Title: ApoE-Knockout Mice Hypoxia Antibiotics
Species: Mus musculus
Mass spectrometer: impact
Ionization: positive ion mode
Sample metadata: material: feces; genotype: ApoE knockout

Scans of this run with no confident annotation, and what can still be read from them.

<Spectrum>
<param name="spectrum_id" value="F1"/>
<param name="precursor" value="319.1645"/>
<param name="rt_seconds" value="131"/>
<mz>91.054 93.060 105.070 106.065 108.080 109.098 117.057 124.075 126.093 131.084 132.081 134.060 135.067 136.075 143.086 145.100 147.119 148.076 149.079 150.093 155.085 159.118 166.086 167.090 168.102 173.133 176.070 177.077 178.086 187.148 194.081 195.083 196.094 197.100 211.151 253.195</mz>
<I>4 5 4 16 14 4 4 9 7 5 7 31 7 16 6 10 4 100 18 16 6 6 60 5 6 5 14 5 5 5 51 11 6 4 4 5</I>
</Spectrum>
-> C17H23N2O4+; most likely C17H22N2O4 as [M+H]+. No structure assigned. Estimated probability 0.84.
Fragment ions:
91.054 = C7H7+
105.070 = C8H9+
106.065 = C7H8N+
108.080 = C7H10N+
124.075 = C7H10NO+
132.081 = C9H10N+
134.060 = C8H8NO+
136.075 = C8H10NO+
143.086 = C11H11+
145.100 = C11H13+
148.076 = C9H10NO+
150.093 = C9H12NO+
155.085 = C12H11+
159.118 = C12H15+
166.086 = C9H12NO2+
168.102 = C9H14NO2+
173.133 = C13H17+
176.070 = C10H10NO2+
178.086 = C10H12NO2+
187.148 = C14H19+
194.081 = C10H12NO3+

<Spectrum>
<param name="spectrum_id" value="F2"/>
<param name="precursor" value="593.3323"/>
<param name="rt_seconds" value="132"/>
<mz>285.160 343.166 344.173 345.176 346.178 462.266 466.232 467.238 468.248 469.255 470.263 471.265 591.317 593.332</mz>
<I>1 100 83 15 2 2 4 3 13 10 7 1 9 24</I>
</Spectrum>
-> C33H45N4O6+; most likely C33H44N4O6 as [M+H]+. No structure assigned. Likely class: Tetrapyrroles and derivatives. Estimated probability 0.88.
Fragment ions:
343.166 = C19H23N2O4+
468.248 = C26H34N3O5+
470.263 = C26H36N3O5+
593.332 = precursor
Ranked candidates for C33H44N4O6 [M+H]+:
0.12 CCC1=C(C)C(=O)NC1CC1=NC(=Cc2[nH]c(CC3NC(=O)C(CC)C3C)c(C)c2CCC(=O)O)C(CCC(=O)O)=C1C (in silico)
0.04 CCC=C(C)C(Cc1[nH]c(C=C2N=C(CC3NC(=O)C(C)=C3CC)C(C)=C2CCC(=O)O)c(CCC(=O)O)c1C)NC=O
0.84 other

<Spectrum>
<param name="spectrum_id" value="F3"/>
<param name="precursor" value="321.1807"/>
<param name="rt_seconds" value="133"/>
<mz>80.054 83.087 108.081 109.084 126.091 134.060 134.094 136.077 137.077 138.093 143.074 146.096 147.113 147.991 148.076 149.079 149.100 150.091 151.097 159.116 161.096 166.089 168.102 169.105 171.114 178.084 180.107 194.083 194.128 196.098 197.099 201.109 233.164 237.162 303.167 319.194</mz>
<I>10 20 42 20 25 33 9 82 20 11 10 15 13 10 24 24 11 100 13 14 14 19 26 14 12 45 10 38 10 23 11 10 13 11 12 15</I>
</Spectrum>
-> Best ion formula, uncertain: C17H25N2O4+. Estimated probability 0.52.
Fragment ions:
83.087 = C6H11+
108.081 = C7H10N+
126.091 = C7H12NO+
134.060 = C8H8NO+
136.077 = C8H10NO+
146.096 = C10H12N+
147.113 = C6H15N2O2+
148.076 = C9H10NO+
150.091 = C9H12NO+
151.097 = C6H15O4+
159.116 = C12H15+
161.096 = C11H13O+
168.102 = C9H14NO2+
171.114 = C8H15N2O2+
194.083 = C10H12NO3+
196.098 = C10H14NO3+
233.164 = C14H21N2O+ (loss of C3H4O3)
237.162 = C13H21N2O2+ (loss of C4H4O2)

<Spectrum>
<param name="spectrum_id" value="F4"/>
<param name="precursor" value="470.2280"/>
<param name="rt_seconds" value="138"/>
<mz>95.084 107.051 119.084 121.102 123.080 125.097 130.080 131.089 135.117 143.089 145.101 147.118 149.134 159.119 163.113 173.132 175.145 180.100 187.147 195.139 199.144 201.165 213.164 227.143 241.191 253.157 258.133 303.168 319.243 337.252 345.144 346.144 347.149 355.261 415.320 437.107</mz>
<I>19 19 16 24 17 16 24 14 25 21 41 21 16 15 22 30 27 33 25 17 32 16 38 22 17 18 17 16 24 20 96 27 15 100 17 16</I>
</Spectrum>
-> Low-mass fragments fit 163.113 C11H15O+, 149.134 C11H17+, 147.118 C11H15+, 145.101 C11H13+, 135.117 C10H15+, 125.097 C8H13O+, 121.102 C9H13+.

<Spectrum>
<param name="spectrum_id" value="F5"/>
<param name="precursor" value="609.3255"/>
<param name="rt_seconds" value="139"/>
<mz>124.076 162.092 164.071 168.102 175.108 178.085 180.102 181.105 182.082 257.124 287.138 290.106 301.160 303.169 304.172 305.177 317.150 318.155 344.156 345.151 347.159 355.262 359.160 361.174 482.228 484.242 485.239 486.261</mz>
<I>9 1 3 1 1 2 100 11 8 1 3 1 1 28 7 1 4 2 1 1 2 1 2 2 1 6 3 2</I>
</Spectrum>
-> C33H45N4O7+; most likely C33H44N4O7 as [M+H]+. No structure assigned. Likely class: Tetrapyrroles and derivatives. Estimated probability 0.86.
Fragment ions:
124.076 = C7H10NO+
180.102 = C10H14NO2+
182.082 = C9H12NO3+
303.169 = C17H23N2O3+
484.242 = C26H34N3O6+
Ranked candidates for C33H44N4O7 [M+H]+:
0.30 CCC1=C(C)C(Cc2[nH]c(Cc3[nH]c(CC4NC(=O)C(C)=C4CCO)c(C)c3CCC(=O)O)c(CCC(=O)O)c2C)NC1=O
0.04 CC=C1C(=O)NC(Cc2[nH]c(Cc3[nH]c(=CC4NC(=O)C(C)C4CC)c(=CO)c3CCC(=O)O)c(CCC(=O)O)c2C)C1C
0.04 CCC1C(=O)NC(Cc2[nH]c(Cc3[nH]c(C=C4NC(=O)C(C)C4CC)c(C)c3CCC(=O)O)c(CCC(=O)O)c2C)C1=CO
0.62 other

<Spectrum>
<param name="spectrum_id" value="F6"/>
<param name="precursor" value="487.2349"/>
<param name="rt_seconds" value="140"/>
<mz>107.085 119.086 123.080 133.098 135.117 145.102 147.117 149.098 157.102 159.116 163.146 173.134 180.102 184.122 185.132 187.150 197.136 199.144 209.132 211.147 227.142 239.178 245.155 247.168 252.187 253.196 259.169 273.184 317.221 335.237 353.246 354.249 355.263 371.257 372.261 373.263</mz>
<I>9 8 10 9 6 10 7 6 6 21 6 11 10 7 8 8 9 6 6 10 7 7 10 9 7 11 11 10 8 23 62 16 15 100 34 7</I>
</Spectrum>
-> Best ion formula, uncertain: C24H39O8S+. This scan alone may not settle the call. Much of the strong signal is not assigned to this ion.

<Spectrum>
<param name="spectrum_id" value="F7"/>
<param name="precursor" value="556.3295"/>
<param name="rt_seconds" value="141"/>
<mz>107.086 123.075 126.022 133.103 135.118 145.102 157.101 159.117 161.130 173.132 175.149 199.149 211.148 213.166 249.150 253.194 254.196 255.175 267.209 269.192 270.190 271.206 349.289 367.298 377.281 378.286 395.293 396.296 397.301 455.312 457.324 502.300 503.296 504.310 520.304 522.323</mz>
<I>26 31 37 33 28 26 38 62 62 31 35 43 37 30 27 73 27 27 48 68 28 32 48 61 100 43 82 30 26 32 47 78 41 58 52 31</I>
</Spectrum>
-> C29H50NO7S+; most likely C29H49NO7S as [M+H]+. No structure assigned. Likely class: Steroids and steroid derivatives. Estimated probability 0.81.
Fragment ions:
107.086 = C8H11+
126.022 = C2H8NO3S+
133.103 = C10H13+
135.118 = C10H15+
145.102 = C11H13+
157.101 = C12H13+
159.117 = C12H15+
173.132 = C13H17+
175.149 = C13H19+
199.149 = C15H19+
211.148 = C16H19+
213.166 = C13H25S+
253.194 = C19H25+
255.175 = C18H23O+
267.209 = C20H27+
270.190 = C15H28NOS+
271.206 = C19H27O+
349.289 = C26H37+
367.298 = C26H39O+
377.281 = C27H37O+
395.293 = C27H39O2+
502.300 = C29H44NO4S+ (loss of 3 H2O)
Ranked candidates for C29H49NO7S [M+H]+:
0.07 CC(=CCCC(C)C1CCC2C3C(O)C(O)C4CC(O)CCC4(C)C3CCC12C)C(=O)NCCS(=O)(=O)O (in silico)
0.03 CC(CCCC(C)C1CCC2C3C(=O)CC4CC(O)CCC4(C)C3CC(O)C12C)C(=O)NCCS(=O)(=O)O (in silico)
0.90 other

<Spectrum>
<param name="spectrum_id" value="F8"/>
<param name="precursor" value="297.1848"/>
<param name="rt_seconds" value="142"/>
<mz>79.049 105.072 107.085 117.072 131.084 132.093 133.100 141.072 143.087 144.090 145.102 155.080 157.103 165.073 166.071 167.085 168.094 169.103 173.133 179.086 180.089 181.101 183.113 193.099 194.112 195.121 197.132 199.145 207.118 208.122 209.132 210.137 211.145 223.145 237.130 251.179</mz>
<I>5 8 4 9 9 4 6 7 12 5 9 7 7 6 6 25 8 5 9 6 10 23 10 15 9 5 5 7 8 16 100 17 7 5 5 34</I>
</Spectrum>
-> The ion is C20H25O2+. This scan alone may not settle the call. Estimated probability 0.96.
Fragment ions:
107.085 = C8H11+
133.100 = C10H13+
145.102 = C11H13+
167.085 = C13H11+
173.133 = C13H17+
179.086 = C14H11+
181.101 = C14H13+
197.132 = C15H17+
207.118 = C16H15+ (loss of C4H10O2)
209.132 = C16H17+ (loss of C4H8O2)
251.179 = C19H23+ (loss of CH2O2)

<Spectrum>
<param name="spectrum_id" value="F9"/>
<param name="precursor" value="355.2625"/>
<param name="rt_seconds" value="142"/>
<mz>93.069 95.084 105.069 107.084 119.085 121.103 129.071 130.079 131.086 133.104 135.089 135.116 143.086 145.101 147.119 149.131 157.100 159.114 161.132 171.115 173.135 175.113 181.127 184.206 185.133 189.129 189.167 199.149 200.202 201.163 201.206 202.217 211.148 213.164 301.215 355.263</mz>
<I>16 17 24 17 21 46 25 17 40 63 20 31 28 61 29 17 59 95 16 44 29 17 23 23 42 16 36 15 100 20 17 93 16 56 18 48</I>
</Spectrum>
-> The ion is C24H35O2+. This scan alone may not settle the call. Much of the strong signal is not assigned to this ion.

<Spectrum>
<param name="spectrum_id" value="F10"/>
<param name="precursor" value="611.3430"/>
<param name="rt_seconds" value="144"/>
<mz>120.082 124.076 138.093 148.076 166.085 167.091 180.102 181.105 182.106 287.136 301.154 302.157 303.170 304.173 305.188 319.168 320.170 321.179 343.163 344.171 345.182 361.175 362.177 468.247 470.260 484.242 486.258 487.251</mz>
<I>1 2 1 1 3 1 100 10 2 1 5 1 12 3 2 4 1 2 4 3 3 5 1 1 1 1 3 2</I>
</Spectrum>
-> C33H47N4O7+; most likely C33H46N4O7 as [M+H]+. No structure assigned. Estimated probability 0.82.
Fragment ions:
180.102 = C10H14NO2+
301.154 = C17H21N2O3+
303.170 = C17H23N2O3+
361.175 = C19H25N2O5+

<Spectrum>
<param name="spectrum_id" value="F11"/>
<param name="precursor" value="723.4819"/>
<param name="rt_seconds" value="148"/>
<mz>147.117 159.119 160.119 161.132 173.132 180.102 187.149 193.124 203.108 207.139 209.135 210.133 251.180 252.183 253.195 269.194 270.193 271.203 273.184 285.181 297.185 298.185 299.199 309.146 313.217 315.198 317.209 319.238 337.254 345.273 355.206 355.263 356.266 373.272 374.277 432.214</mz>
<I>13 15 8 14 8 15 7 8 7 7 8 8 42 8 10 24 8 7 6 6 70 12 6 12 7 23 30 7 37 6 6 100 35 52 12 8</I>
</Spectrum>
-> No annotation.

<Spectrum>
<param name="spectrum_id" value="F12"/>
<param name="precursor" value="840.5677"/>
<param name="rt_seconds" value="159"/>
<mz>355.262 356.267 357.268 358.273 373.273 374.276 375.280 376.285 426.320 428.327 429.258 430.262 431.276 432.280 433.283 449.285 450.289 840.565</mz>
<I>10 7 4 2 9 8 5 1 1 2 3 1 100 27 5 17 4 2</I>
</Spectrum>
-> The ion is C48H80NaO10+. The selected precursor is its M+1 isotope peak. Estimated probability 0.96.

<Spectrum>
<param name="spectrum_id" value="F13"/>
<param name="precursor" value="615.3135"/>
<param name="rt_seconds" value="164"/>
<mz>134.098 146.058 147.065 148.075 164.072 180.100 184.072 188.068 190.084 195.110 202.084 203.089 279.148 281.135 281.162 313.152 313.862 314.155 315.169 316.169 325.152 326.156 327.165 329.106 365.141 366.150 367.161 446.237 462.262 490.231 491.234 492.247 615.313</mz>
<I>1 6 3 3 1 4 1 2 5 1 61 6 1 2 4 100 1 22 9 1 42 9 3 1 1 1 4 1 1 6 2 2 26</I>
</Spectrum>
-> Likely Urobilinogen, CCC1=C(C)C(Cc2[nH]c(Cc3[nH]c(CC4NC(=O)C(C)=C4CC)c(C)c3CCC(=O)O)c(CCC(=O)O)c2C)NC1=O (C33H44N4O6, [M+Na]+). Estimated probability 0.72.
Fragment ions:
146.058 = C7H9NNaO+
202.084 = C10H13NNaO2+
615.313 = precursor
Ranked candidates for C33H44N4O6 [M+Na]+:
0.72 Urobilinogen, CCC1=C(C)C(Cc2[nH]c(Cc3[nH]c(CC4NC(=O)C(C)=C4CC)c(C)c3CCC(=O)O)c(CCC(=O)O)c2C)NC1=O
0.08 CCC1=C(C)C(Cc2[nH]c(Cc3[nH]c(CC4NC(=O)C(CC)=C4C)c(C)c3CCC(=O)O)c(CCC(=O)O)c2C)NC1=O
0.20 other

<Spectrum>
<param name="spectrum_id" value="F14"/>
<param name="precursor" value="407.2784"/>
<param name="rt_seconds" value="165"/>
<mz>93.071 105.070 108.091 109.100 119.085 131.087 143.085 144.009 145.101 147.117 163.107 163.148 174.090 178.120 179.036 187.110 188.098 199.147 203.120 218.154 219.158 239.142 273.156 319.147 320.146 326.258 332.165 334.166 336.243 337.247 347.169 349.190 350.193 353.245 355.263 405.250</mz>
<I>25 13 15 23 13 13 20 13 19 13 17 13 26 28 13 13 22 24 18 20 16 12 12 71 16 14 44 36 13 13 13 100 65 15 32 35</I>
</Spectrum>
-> Best ion formula, uncertain: C24H39O5+. Much of the strong signal is not assigned to this ion.

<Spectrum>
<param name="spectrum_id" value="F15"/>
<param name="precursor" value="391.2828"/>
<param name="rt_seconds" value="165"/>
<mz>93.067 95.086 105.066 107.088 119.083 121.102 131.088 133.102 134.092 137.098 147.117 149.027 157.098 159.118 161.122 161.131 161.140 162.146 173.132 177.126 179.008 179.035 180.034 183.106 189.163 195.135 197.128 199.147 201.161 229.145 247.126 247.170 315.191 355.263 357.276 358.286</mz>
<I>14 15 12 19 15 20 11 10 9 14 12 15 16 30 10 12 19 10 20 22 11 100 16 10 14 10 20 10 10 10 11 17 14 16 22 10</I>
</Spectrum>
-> Best ion formula, uncertain: C24H39O4+.

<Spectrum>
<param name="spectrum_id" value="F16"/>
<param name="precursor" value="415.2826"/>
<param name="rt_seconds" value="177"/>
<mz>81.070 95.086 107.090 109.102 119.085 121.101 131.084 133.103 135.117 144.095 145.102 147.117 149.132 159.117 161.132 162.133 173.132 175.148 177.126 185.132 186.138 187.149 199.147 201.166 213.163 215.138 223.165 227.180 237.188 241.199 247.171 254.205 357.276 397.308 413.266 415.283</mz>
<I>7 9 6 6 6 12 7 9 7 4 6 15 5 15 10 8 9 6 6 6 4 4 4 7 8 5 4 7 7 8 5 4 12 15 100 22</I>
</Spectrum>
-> Best ion formula, uncertain: C24H40NaO4+.
